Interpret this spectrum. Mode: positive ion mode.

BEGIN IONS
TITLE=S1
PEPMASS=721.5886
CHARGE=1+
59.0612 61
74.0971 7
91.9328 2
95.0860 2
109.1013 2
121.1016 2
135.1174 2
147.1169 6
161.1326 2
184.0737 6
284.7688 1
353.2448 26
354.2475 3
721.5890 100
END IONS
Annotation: Tentative composition C49H78NaO2+. A better scan would help confirm this. Elutes at 16.9 min.

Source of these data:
Sample origin: Homo sapiens
Mass spectrometer: Q-Exactive
Preparation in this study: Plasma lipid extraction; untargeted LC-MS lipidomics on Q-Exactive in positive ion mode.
Method: positive mode LC-MS, Q-Exactive
Material: plasma
Clinical group: early-stage lung cancer
Study: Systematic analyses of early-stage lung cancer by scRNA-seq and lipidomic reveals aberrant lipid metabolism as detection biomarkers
